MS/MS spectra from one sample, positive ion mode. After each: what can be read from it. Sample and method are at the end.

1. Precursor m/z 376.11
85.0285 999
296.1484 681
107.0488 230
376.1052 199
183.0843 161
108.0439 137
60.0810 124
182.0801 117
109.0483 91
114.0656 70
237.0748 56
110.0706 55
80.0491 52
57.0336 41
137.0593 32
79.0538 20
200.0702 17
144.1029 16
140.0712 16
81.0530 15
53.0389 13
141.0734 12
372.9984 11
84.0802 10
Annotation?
By mass alone: 107.0488 C7H7O+, 85.0285 C4H5O2+, 80.0491 C5H6N+, 60.0810 C3H10N+. Possible markers: 85.0285 (the acylcarnitine marker). Formula: undetermined. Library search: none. tR 8.7 min.

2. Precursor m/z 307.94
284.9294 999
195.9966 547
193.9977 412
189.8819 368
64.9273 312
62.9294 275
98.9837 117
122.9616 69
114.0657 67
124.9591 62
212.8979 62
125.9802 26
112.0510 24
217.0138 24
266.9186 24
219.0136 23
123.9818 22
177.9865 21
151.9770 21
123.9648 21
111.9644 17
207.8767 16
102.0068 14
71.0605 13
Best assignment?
Likely inorganic or metal-containing ion. (p = 0.80). tR 8.8 min.

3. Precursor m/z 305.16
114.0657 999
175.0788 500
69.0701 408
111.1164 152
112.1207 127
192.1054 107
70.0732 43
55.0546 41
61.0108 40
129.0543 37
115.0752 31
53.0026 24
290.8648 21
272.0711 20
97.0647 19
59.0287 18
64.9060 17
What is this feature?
By mass alone: 114.0657 C4H8N3O+, 111.1164 C8H15+, 69.0701 C5H9+. Formula: undetermined. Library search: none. tR 8.8 min.

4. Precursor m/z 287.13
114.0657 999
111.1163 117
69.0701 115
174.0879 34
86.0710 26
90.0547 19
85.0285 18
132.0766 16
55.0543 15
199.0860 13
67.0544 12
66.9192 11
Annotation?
By mass alone: 114.0657 C4H8N3O+, 111.1163 C8H15+, 69.0701 C5H9+. Formula: undetermined. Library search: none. tR 8.8 min.

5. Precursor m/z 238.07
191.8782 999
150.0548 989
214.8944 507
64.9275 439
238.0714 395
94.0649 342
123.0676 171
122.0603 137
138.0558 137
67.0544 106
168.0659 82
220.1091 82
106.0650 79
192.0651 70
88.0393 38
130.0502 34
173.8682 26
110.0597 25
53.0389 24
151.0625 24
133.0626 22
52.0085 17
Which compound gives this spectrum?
By mass alone: 168.0659 C8H10NO3+, 122.0603 C7H8NO+, 106.0650 C7H8N+, 94.0649 C6H8N+, 67.0544 C5H7+. Formula: undetermined. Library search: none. tR 8.8 min.

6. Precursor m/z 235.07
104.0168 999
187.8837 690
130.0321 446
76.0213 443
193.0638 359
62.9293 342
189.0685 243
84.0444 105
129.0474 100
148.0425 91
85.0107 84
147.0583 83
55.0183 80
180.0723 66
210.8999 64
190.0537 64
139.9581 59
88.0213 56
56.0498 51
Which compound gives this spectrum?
By mass alone: 84.0444 C4H6NO+, 56.0498 C3H6N+, 55.0183 C3H3O+. Formula: undetermined. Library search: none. tR 8.8 min.

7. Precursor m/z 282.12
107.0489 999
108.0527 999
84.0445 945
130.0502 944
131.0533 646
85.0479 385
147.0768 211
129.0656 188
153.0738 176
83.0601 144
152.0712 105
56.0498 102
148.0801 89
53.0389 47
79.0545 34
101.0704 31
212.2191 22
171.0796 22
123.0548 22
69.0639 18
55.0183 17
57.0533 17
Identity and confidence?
By mass alone: 147.0768 C5H11N2O3+, 130.0502 C5H8NO3+, 129.0656 C5H9N2O2+, 107.0489 C7H7O+, 84.0445 C4H6NO+, 83.0601 C4H7N2+, 56.0498 C3H6N+. Possible markers: 84.0445 (glutamate or glutamine fragment). Formula: undetermined. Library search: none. tR 8.9 min.

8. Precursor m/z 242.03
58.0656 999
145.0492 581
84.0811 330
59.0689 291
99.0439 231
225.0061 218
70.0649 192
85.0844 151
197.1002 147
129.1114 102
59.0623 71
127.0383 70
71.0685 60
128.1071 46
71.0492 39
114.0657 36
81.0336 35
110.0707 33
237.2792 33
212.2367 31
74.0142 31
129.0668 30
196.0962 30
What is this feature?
By mass alone: 99.0439 C5H7O2+. Formula: undetermined. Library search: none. tR 8.9 min.

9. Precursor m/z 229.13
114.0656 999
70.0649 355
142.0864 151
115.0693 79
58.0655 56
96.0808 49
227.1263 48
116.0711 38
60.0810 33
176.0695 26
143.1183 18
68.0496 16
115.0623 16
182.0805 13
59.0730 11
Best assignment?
By mass alone: 142.0864 C7H12NO2+, 70.0649 C4H8N+, 58.0655 C3H8N+. Possible markers: 70.0649 (proline immonium). Formula: undetermined. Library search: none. tR 9.1 min.

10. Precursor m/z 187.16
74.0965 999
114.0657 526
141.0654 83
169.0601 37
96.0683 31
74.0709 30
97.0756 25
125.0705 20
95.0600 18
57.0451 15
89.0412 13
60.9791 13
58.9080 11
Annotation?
Formula: undetermined. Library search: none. tR 9.1 min.

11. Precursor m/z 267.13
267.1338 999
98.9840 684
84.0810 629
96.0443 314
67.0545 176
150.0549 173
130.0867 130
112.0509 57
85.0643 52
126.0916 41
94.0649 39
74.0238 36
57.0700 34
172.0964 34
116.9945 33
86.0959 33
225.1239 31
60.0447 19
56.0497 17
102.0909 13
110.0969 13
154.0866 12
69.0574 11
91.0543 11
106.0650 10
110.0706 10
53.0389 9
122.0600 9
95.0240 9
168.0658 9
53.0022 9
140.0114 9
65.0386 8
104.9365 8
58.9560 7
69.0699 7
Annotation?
By mass alone: 130.0867 C6H12NO2+, 126.0916 C7H12NO+, 96.0443 C5H6NO+, 94.0649 C6H8N+, 84.0810 C5H10N+, 74.0238 C2H4NO2+, 67.0545 C5H7+. Possible markers: 84.0810 (lysine or pipecolate immonium). Formula: undetermined. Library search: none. tR 9.1 min.

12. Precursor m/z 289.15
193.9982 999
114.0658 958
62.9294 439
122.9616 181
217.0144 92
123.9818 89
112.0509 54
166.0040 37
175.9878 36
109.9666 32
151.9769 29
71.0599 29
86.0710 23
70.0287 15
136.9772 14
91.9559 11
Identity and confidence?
By mass alone: 114.0658 C4H8N3O+, 112.0509 C4H6N3O+. Formula: undetermined. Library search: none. tR 9.1 min.

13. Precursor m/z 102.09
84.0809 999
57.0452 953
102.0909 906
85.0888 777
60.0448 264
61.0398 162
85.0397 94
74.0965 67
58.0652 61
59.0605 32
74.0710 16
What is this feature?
By mass alone: 84.0809 C5H10N+, 74.0965 C4H12N+, 60.0448 C2H6NO+, 58.0652 C3H8N+, 57.0452 C2H5N2+. Possible markers: 84.0809 (lysine or pipecolate immonium). Formula: undetermined. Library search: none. tR 9.1 min.

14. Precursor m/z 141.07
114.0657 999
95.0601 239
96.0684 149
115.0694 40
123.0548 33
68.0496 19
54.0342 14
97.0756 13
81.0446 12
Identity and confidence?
Formula: undetermined. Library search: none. tR 9.2 min.

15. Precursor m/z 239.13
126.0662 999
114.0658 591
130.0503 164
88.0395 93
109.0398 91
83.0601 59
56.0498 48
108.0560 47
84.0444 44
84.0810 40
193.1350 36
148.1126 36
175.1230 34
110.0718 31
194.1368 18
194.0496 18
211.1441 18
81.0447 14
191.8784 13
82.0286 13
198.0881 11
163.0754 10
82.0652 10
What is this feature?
By mass alone: 83.0601 C4H7N2+. Formula: undetermined. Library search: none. tR 9.2 min.

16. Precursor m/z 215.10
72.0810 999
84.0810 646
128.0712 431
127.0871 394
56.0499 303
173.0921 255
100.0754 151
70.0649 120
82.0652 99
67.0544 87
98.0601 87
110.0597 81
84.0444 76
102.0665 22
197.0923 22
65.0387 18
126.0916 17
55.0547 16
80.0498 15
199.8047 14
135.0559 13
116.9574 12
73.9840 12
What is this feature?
By mass alone: 173.0921 C7H13N2O3+, 100.0754 C5H10NO+, 84.0810 C5H10N+, 72.0810 C4H10N+, 70.0649 C4H8N+, 56.0499 C3H6N+. Possible markers: 84.0810 (lysine or pipecolate immonium). Formula: undetermined. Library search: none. tR 9.2 min.

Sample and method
Organism: Homo sapiens
Acquired on: Q Exactive
Study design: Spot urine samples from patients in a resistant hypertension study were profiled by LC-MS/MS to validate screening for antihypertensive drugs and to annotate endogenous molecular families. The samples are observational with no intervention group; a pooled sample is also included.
Method: pHILIC, Q Exactive, positive mode MS/MS
Material: urine
Clinical group: resistant hypertension patients
Smoking: Smoker
Extract: chloroform/methanol/water (1:3:1)
Dataset: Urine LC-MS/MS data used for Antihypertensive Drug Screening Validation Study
